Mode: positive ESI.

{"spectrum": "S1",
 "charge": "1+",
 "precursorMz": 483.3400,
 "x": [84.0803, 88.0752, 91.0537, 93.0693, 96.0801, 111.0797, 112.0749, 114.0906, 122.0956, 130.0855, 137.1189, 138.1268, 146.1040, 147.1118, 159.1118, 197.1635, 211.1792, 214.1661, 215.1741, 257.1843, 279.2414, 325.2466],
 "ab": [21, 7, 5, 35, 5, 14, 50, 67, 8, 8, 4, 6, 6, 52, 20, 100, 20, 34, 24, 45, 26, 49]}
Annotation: Ion formula probably C26H47N2O6+. (p = 0.65). Retention 357 s.
Peak formulas, by exact mass: 325.2466: C18H33N2O3+ | 279.2414: C17H31N2O+ | 257.1843: C13H25N2O3+ | 215.1741: C11H23N2O2+ | 211.1792: C12H23N2O+ | 197.1635: C11H21N2O+ | 159.1118: C7H15N2O2+ | 147.1118: C6H15N2O2+ | 138.1268: C9H16N+ | 130.0855: C6H12NO2+ | 122.0956: C8H12N+ | 114.0906: C6H12NO+ | 112.0749: C6H10NO+ | 111.0797: C7H11O+ | 96.0801: C6H10N+ | 93.0693: C7H9+ | 91.0537: C7H7+ | 88.0752: C4H10NO+ | 84.0803: C5H10N+

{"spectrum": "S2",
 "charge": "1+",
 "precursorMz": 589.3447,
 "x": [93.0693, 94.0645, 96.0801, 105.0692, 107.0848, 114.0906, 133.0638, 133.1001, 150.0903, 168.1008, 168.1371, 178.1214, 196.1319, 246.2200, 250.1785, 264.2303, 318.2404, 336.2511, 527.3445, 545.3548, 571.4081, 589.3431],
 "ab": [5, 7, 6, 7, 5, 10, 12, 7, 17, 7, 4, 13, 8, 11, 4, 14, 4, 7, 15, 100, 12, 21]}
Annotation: Ion formula probably C32H49N2O8+. (p = 0.79). Retention 363 s.
Peak formulas, by exact mass: 589.3431: precursor | 545.3548: C31H49N2O6+ (loss of CO2) | 527.3445: C31H47N2O5+ (loss of CH2O3) | 336.2511: C20H34NO3+ | 318.2404: C20H32NO2+ | 264.2303: C17H30NO+ | 250.1785: C15H24NO2+ | 246.2200: C17H28N+ | 196.1319: C11H18NO2+ | 178.1214: C11H16NO+ | 168.1371: C10H18NO+ | 168.1008: C9H14NO2+ | 150.0903: C9H12NO+ | 133.1001: C10H13+ | 133.0638: C9H9O+ | 114.0906: C6H12NO+ | 107.0848: C8H11+ | 105.0692: C8H9+ | 96.0801: C6H10N+ | 94.0645: C6H8N+ | 93.0693: C7H9+

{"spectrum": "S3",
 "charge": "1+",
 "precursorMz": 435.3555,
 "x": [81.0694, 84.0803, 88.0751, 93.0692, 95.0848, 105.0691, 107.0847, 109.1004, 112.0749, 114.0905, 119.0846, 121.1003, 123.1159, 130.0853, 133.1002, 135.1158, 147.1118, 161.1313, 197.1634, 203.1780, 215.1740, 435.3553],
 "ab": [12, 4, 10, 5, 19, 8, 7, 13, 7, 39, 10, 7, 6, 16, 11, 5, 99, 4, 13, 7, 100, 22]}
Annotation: C26H47N2O3+; most likely C26H46N2O3 as [M+H]+. No structure assigned. Likely class: Prenol lipids. (p = 0.88). Retention 374 s.
Peak formulas, by exact mass: 435.3553: precursor | 215.1740: C11H23N2O2+ | 203.1780: C15H23+ | 197.1634: C11H21N2O+ | 161.1313: C12H17+ | 147.1118: C6H15N2O2+ | 135.1158: C10H15+ | 133.1002: C10H13+ | 130.0853: C6H12NO2+ | 123.1159: C9H15+ | 121.1003: C9H13+ | 119.0846: C9H11+ | 114.0905: C6H12NO+ | 112.0749: C6H10NO+ | 109.1004: C8H13+ | 107.0847: C8H11+ | 105.0691: C8H9+ | 95.0848: C7H11+ | 93.0692: C7H9+ | 88.0751: C4H10NO+ | 84.0803: C5H10N+ | 81.0694: C6H9+

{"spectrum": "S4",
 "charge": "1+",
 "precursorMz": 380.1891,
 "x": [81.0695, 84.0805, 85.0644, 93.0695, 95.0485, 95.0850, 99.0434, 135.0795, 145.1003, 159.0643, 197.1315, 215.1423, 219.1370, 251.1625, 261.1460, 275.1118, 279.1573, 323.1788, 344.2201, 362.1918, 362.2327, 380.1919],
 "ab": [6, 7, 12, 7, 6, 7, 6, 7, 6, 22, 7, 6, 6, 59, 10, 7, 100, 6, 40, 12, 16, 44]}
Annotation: Low-mass fragments fit 159.0643 C7H11O4+, 145.1003 C11H13+, 135.0795 C9H11O+, 99.0434 C5H7O2+, 95.0850 C7H11+, 95.0485 C6H7O+, 93.0695 C7H9+, 85.0644 C5H9O+, 84.0805 C5H10N+, 81.0695 C6H9+. Formula: undetermined. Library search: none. Retention 374 s.

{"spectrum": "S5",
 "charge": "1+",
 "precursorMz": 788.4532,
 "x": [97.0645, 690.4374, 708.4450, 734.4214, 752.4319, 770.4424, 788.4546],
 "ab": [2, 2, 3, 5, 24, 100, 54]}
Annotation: C43H66NO12+; most likely C43H65NO12 as [M+H]+. No structure assigned. (p = 0.75). Retention 381 s.
Possible structures for C43H65NO12 [M+H]+ (probability): C=C(CC12CC(C)CC(O1)C1OC3(CC1O2)NCC(C)CC3C)C1OC(O)(C(O)C2CC3OC4(CCC5(CC=CC(C(=O)O)O5)O4)C(C)CC3O2)C(C)CC1C (in silico) (0.12) | C=CCC1C=C(C)CC(C)CC(O)C2OC(O)(C(=O)C(=O)N3CCCCC3C(=O)OC(C(C)=CC3CCC(O)C(OC)C3)C(C)C(O)CC1=O)C(C)CC2C=O (0.08) | C=CCC1C=C(C)CC(C)CC(OC)C2OC(O)(C(=O)C(=O)N3CCCCC3C(=O)OC(C(C)=CC3CCC(O)C(=O)C3)C(C)C(O)CC1=O)C(C)CC2OC (0.03) | other (0.77)
Peak formulas, by exact mass: 788.4546: precursor | 770.4424: C43H64NO11+ (loss of H2O) | 752.4319: C43H62NO10+ (loss of 2 H2O) | 734.4214: C43H60NO9+ (loss of 3 H2O)

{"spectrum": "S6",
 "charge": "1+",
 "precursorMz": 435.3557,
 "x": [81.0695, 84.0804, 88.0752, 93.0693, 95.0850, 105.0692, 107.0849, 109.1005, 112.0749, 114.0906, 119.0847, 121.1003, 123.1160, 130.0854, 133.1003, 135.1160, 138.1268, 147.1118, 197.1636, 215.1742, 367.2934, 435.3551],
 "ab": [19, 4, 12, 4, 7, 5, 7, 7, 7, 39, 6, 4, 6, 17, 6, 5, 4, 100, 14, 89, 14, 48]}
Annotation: C26H47N2O3+; most likely C26H46N2O3 as [M+H]+. No structure assigned. Likely class: Prenol lipids. (p = 0.88). Retention 381 s.
Peak formulas, by exact mass: 435.3551: precursor | 367.2934: C21H39N2O3+ (loss of C5H8) | 215.1742: C11H23N2O2+ | 197.1636: C11H21N2O+ | 147.1118: C6H15N2O2+ | 135.1160: C10H15+ | 133.1003: C10H13+ | 130.0854: C6H12NO2+ | 123.1160: C9H15+ | 121.1003: C9H13+ | 119.0847: C9H11+ | 114.0906: C6H12NO+ | 112.0749: C6H10NO+ | 109.1005: C8H13+ | 107.0849: C8H11+ | 105.0692: C8H9+ | 95.0850: C7H11+ | 88.0752: C4H10NO+ | 84.0804: C5H10N+ | 81.0695: C6H9+

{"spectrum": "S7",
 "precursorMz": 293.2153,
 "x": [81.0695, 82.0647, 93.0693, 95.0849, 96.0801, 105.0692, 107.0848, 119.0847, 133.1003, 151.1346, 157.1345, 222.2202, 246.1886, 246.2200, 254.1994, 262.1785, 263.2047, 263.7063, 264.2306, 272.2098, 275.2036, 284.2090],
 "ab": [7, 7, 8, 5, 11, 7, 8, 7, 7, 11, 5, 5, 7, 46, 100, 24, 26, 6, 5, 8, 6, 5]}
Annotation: Neutral losses: CH2O to 263.2047. Low-mass fragments fit 93.0693 C7H9+, 82.0647 C5H8N+, 81.0695 C6H9+. Formula: undetermined. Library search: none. Retention 384 s.

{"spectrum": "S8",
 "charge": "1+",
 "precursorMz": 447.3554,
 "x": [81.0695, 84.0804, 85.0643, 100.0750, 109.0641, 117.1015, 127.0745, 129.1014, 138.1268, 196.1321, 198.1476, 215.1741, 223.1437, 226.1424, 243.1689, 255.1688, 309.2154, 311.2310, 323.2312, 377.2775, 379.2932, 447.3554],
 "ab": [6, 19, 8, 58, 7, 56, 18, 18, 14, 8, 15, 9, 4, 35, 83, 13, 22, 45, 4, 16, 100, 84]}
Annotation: Neutral losses: C5H8 to 379.2932. Formula candidates: C27H47N2O3+ (98% of fragment height). The first would be C27H46N2O3 as [M+H]+. If C27H47N2O3+: assigned ions: 379.2932 C22H39N2O3+, 377.2775 C22H37N2O3+, 323.2312 C18H31N2O3+, 311.2310 C17H31N2O3+, 309.2154 C17H29N2O3+, 255.1688 C13H23N2O3+, 243.1689 C12H23N2O3+, 226.1424 C12H20NO3+, 215.1741 C11H23N2O2+, 198.1476 C11H20NO2+, 196.1321 C11H18NO2+, 138.1268 C9H16N+, 129.1014 C6H13N2O+, 127.0745 C7H11O2+, 117.1015 C5H13N2O+, 109.0641 C7H9O+, 100.0750 C5H10NO+, 85.0643 C5H9O+, 84.0804 C5H10N+, 81.0695 C6H9+. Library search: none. Retention 384 s.

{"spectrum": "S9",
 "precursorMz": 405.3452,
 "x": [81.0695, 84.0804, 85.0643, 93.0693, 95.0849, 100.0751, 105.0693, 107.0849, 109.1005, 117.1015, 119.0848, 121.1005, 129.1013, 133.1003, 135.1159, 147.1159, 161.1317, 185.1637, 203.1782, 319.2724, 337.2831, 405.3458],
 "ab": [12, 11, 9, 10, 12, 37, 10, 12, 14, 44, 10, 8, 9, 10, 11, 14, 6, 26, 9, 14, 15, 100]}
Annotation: Ion formula probably C25H45N2O2+. (p = 0.53). Retention 385 s.
Peak formulas, by exact mass: 405.3458: precursor | 337.2831: C20H37N2O2+ (loss of C5H8) | 319.2724: C20H35N2O+ (loss of C5H10O) | 203.1782: C15H23+ | 185.1637: C10H21N2O+ | 161.1317: C12H17+ | 147.1159: C11H15+ | 135.1159: C10H15+ | 133.1003: C10H13+ | 129.1013: C6H13N2O+ | 121.1005: C9H13+ | 119.0848: C9H11+ | 117.1015: C5H13N2O+ | 109.1005: C8H13+ | 107.0849: C8H11+ | 105.0693: C8H9+ | 100.0751: C5H10NO+ | 95.0849: C7H11+ | 93.0693: C7H9+ | 85.0643: C5H9O+ | 84.0804: C5H10N+ | 81.0695: C6H9+

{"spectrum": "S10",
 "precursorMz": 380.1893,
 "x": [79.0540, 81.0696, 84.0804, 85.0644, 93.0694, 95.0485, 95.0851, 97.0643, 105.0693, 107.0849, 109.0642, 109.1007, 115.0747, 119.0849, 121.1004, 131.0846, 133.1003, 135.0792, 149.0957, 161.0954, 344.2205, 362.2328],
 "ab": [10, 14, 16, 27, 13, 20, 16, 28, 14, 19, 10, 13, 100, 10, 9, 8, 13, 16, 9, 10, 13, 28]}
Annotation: Ion formula probably C16H30NO9+. This scan alone may not settle the call. (p = 0.59). Retention 386 s.
Peak formulas, by exact mass: 161.0954: C11H13O+ | 149.0957: C10H13O+ | 135.0792: C9H11O+ | 133.1003: C10H13+ | 131.0846: C10H11+ | 121.1004: C9H13+ | 119.0849: C9H11+ | 115.0747: C6H11O2+ | 109.1007: C8H13+ | 109.0642: C7H9O+ | 107.0849: C8H11+ | 105.0693: C8H9+ | 97.0643: C6H9O+ | 95.0851: C7H11+ | 95.0485: C6H7O+ | 93.0694: C7H9+ | 85.0644: C5H9O+ | 81.0696: C6H9+ | 79.0540: C6H7+

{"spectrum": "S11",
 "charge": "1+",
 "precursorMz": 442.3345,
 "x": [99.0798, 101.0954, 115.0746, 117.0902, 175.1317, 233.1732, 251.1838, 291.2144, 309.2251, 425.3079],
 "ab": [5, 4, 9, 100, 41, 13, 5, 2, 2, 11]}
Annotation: [M+NH4]+ of C21H44O8, probably PPG (7), CC(O)COC(C)COC(C)COC(C)COC(C)COC(C)COC(C)CO. Likely class: Organooxygen compounds. (p = 0.76). Retention 398 s.
Possible structures for C21H44O8 [M+NH4]+ (probability): PPG (7), CC(O)COC(C)COC(C)COC(C)COC(C)COC(C)COC(C)CO (0.76) | CC(O)COCC(C)OCC(C)OCC(C)OCC(C)OCC(C)OCC(C)O (0.04) | other (0.20)
Peak formulas, by exact mass: 425.3079: C21H45O8+ (loss of NH3) | 251.1838: C12H27O5+ | 233.1732: C12H25O4+ | 175.1317: C9H19O3+ | 117.0902: C6H13O2+ | 115.0746: C6H11O2+ | 99.0798: C6H11O+

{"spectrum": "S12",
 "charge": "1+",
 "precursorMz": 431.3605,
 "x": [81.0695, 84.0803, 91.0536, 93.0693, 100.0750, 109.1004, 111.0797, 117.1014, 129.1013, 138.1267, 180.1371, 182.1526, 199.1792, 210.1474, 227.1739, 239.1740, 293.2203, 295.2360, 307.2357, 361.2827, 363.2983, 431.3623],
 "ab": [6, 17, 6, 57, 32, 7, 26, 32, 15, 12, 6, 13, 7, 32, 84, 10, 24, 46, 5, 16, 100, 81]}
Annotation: Ion formula probably C27H47N2O2+. This scan alone may not settle the call. (p = 0.75). Retention 399 s.
Peak formulas, by exact mass: 431.3623: precursor | 363.2983: C22H39N2O2+ (loss of C5H8) | 361.2827: C22H37N2O2+ (loss of C5H10) | 307.2357: C18H31N2O2+ | 295.2360: C17H31N2O2+ | 293.2203: C17H29N2O2+ | 239.1740: C13H23N2O2+ | 227.1739: C12H23N2O2+ | 210.1474: C12H20NO2+ | 199.1792: C11H23N2O+ | 182.1526: C11H20NO+ | 180.1371: C11H18NO+ | 138.1267: C9H16N+ | 129.1013: C6H13N2O+ | 117.1014: C5H13N2O+ | 111.0797: C7H11O+ | 109.1004: C8H13+ | 100.0750: C5H10NO+ | 93.0693: C7H9+ | 91.0536: C7H7+ | 84.0803: C5H10N+ | 81.0695: C6H9+

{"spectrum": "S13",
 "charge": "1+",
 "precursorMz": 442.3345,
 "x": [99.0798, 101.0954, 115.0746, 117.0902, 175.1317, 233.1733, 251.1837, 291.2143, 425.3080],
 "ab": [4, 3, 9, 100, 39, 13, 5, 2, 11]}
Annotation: [M+NH4]+ of C21H44O8, probably PPG (7), CC(O)COC(C)COC(C)COC(C)COC(C)COC(C)COC(C)CO. (p = 0.76). Retention 404 s.
Possible structures for C21H44O8 [M+NH4]+ (probability): PPG (7), CC(O)COC(C)COC(C)COC(C)COC(C)COC(C)COC(C)CO (0.76) | CC(O)COCC(C)OCC(C)OCC(C)OCC(C)OCC(C)OCC(C)O (0.04) | other (0.20)
Peak formulas, by exact mass: 425.3080: C21H45O8+ (loss of NH3) | 251.1837: C12H27O5+ | 233.1733: C12H25O4+ | 175.1317: C9H19O3+ | 117.0902: C6H13O2+ | 115.0746: C6H11O2+ | 99.0798: C6H11O+

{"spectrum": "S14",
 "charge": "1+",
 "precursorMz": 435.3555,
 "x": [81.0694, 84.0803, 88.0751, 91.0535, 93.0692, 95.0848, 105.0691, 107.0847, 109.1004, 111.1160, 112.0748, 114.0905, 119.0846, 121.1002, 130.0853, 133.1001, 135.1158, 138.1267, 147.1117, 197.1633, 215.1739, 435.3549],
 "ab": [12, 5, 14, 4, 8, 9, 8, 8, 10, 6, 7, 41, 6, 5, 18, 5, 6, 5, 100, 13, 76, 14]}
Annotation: C26H47N2O3+; most likely C26H46N2O3 as [M+H]+. No structure assigned. Likely class: Prenol lipids. (p = 0.88). Retention 413 s.
Peak formulas, by exact mass: 435.3549: precursor | 215.1739: C11H23N2O2+ | 197.1633: C11H21N2O+ | 147.1117: C6H15N2O2+ | 138.1267: C9H16N+ | 135.1158: C10H15+ | 133.1001: C10H13+ | 130.0853: C6H12NO2+ | 121.1002: C9H13+ | 119.0846: C9H11+ | 114.0905: C6H12NO+ | 112.0748: C6H10NO+ | 111.1160: C8H15+ | 109.1004: C8H13+ | 107.0847: C8H11+ | 105.0691: C8H9+ | 95.0848: C7H11+ | 93.0692: C7H9+ | 88.0751: C4H10NO+ | 84.0803: C5H10N+ | 81.0694: C6H9+

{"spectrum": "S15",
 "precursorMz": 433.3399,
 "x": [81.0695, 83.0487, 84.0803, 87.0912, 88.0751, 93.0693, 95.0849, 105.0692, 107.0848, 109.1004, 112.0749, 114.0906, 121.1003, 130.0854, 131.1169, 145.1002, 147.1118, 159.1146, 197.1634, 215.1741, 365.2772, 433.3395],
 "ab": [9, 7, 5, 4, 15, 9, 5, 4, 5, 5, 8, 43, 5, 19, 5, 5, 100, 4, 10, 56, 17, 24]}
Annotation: Neutral losses: C5H8 to 365.2772. Formula candidates: C26H45N2O3+ (97% of fragment height). The first would be C26H44N2O3 as [M+H]+. If C26H45N2O3+: peaks explained: 365.2772 C21H37N2O3+, 215.1741 C11H23N2O2+, 197.1634 C11H21N2O+, 147.1118 C6H15N2O2+, 145.1002 C11H13+, 131.1169 C6H15N2O+, 130.0854 C6H12NO2+, 121.1003 C9H13+, 114.0906 C6H12NO+, 112.0749 C6H10NO+, 109.1004 C8H13+, 107.0848 C8H11+, 105.0692 C8H9+, 95.0849 C7H11+, 93.0693 C7H9+, 88.0751 C4H10NO+, 84.0803 C5H10N+, 83.0487 C5H7O+, 81.0695 C6H9+. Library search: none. Retention 414 s.

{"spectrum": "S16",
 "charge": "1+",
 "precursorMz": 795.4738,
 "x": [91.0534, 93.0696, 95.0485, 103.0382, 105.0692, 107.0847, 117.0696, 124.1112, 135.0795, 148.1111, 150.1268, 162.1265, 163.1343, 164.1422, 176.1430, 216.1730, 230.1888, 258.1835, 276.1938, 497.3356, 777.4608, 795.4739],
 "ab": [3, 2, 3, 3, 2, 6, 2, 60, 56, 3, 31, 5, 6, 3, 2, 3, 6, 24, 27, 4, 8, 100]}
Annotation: Low-mass fragments fit 162.1265 C11H16N+, 150.1268 C10H16N+, 148.1111 C10H14N+, 135.0795 C9H11O+, 124.1112 C8H14N+, 107.0847 C8H11+, 103.0382 C4H7O3+. Formula: undetermined. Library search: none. Retention 415 s.

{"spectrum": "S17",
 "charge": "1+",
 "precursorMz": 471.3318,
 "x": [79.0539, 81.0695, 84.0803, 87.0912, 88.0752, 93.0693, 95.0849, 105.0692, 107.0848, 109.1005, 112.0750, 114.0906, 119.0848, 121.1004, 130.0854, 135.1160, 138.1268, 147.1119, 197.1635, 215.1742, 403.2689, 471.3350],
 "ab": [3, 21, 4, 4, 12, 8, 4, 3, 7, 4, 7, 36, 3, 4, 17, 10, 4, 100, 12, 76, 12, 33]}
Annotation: Neutral losses: C5H8 to 403.2689. Low-mass fragments fit 147.1119 C6H15N2O2+, 135.1160 C10H15+, 130.0854 C6H12NO2+, 114.0906 C6H12NO+, 112.0750 C6H10NO+, 107.0848 C8H11+, 93.0693 C7H9+, 88.0752 C4H10NO+, 81.0695 C6H9+. Formula: undetermined. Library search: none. Retention 418 s.

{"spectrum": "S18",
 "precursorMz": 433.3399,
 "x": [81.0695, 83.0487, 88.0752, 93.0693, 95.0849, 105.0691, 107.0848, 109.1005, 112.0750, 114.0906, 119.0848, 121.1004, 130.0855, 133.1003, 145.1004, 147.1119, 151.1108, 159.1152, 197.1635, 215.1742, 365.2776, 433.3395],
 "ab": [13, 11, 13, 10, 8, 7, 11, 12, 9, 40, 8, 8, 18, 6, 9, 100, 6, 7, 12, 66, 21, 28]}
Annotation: Neutral losses: C5H8 to 365.2776. Formula candidates: C26H45N2O3+ (100% of fragment height). The first would be C26H44N2O3 as [M+H]+. If C26H45N2O3+: fragments: 365.2776 C21H37N2O3+, 215.1742 C11H23N2O2+, 197.1635 C11H21N2O+, 159.1152 C12H15+, 151.1108 C10H15O+, 147.1119 C6H15N2O2+, 145.1004 C11H13+, 133.1003 C10H13+, 130.0855 C6H12NO2+, 121.1004 C9H13+, 119.0848 C9H11+, 114.0906 C6H12NO+, 112.0750 C6H10NO+, 109.1005 C8H13+, 107.0848 C8H11+, 105.0691 C8H9+, 95.0849 C7H11+, 93.0693 C7H9+, 88.0752 C4H10NO+, 83.0487 C5H7O+, 81.0695 C6H9+. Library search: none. Retention 419 s.

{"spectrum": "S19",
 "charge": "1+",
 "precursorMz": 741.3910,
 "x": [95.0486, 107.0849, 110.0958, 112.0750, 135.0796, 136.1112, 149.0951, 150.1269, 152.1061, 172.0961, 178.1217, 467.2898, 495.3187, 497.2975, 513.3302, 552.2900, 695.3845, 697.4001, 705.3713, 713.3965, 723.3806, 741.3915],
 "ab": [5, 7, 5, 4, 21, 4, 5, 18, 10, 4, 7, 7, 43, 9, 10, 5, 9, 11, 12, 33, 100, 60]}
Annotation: Neutral losses: H2O to 723.3806, CO to 713.3965, 2 H2O to 705.3713, CO2 to 697.4001. Formula candidates: C40H57N2O11+ (100% of fragment height). The first would be C40H56N2O11 as [M+H]+. If C40H57N2O11+: fragments: 723.3806 C40H55N2O10+, 713.3965 C39H57N2O10+, 705.3713 C40H53N2O9+, 697.4001 C39H57N2O9+, 695.3845 C39H55N2O9+, 552.2900 C32H42NO7+, 513.3302 C30H45N2O5+, 497.2975 C29H41N2O5+, 495.3187 C30H43N2O4+, 467.2898 C33H39O2+, 178.1217 C11H16NO+, 152.1061 C9H14NO+, 150.1269 C10H16N+, 149.0951 C10H13O+, 135.0796 C9H11O+, 112.0750 C6H10NO+, 110.0958 C7H12N+, 107.0849 C8H11+, 95.0486 C6H7O+. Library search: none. Retention 420 s.

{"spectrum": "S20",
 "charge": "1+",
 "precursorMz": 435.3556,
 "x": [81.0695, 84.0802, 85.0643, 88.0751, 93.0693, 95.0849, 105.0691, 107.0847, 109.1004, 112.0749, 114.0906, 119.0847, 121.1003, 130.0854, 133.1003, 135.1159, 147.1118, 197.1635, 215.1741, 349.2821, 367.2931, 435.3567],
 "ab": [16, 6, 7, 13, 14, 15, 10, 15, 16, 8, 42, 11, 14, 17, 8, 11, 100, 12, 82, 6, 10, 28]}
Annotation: C26H47N2O3+; most likely C26H46N2O3 as [M+H]+. No structure assigned. (p = 0.88). Retention 425 s.
Peak formulas, by exact mass: 435.3567: precursor | 367.2931: C21H39N2O3+ (loss of C5H8) | 349.2821: C21H37N2O2+ (loss of C5H10O) | 215.1741: C11H23N2O2+ | 197.1635: C11H21N2O+ | 147.1118: C6H15N2O2+ | 135.1159: C10H15+ | 133.1003: C10H13+ | 130.0854: C6H12NO2+ | 121.1003: C9H13+ | 119.0847: C9H11+ | 114.0906: C6H12NO+ | 112.0749: C6H10NO+ | 109.1004: C8H13+ | 107.0847: C8H11+ | 105.0691: C8H9+ | 95.0849: C7H11+ | 93.0693: C7H9+ | 88.0751: C4H10NO+ | 85.0643: C5H9O+ | 84.0802: C5H10N+ | 81.0695: C6H9+

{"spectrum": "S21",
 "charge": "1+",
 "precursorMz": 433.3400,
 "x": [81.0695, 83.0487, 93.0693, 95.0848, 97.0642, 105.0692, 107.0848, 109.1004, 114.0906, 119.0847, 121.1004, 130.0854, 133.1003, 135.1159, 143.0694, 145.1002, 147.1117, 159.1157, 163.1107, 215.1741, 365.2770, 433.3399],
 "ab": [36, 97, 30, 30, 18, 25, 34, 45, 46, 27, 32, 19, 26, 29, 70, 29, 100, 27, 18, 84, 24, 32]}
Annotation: Ion formula probably C26H45N2O3+. This ion alone may not settle the call. (p = 0.88). Retention 429 s.
Peak formulas, by exact mass: 433.3399: precursor | 365.2770: C21H37N2O3+ (loss of C5H8) | 215.1741: C11H23N2O2+ | 163.1107: C11H15O+ | 159.1157: C12H15+ | 147.1117: C6H15N2O2+ | 145.1002: C11H13+ | 143.0694: C7H11O3+ | 135.1159: C10H15+ | 133.1003: C10H13+ | 130.0854: C6H12NO2+ | 121.1004: C9H13+ | 119.0847: C9H11+ | 114.0906: C6H12NO+ | 109.1004: C8H13+ | 107.0848: C8H11+ | 105.0692: C8H9+ | 97.0642: C6H9O+ | 95.0848: C7H11+ | 93.0693: C7H9+ | 83.0487: C5H7O+ | 81.0695: C6H9+

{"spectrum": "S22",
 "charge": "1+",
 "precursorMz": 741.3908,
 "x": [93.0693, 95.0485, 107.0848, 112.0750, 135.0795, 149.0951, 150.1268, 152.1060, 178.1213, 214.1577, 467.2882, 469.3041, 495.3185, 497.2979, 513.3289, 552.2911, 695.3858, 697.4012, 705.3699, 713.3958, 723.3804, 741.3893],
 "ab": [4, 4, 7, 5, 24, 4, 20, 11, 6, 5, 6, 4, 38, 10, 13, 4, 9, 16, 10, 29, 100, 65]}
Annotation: Neutral losses: H2O to 723.3804, CO to 713.3958, CO2 to 697.4012. Formula candidates: C40H57N2O11+ (100% of fragment height). The first would be C40H56N2O11 as [M+H]+. If C40H57N2O11+: assigned ions: 723.3804 C40H55N2O10+, 713.3958 C39H57N2O10+, 705.3699 C40H53N2O9+, 697.4012 C39H57N2O9+, 695.3858 C39H55N2O9+, 552.2911 C32H42NO7+, 513.3289 C30H45N2O5+, 497.2979 C29H41N2O5+, 495.3185 C30H43N2O4+, 469.3041 C28H41N2O4+, 467.2882 C28H39N2O4+, 214.1577 C15H20N+, 178.1213 C11H16NO+, 152.1060 C9H14NO+, 150.1268 C10H16N+, 149.0951 C10H13O+, 135.0795 C9H11O+, 112.0750 C6H10NO+, 107.0848 C8H11+, 95.0485 C6H7O+. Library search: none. Retention 430 s.

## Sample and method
Source given for the study: environmental samples
Instrument: Q Exactive
Preparation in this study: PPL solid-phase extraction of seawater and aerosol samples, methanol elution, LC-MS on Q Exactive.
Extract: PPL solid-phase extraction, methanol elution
Time: bloom 1
Data set: IIN - MART2018 Sea Spray Aerosol
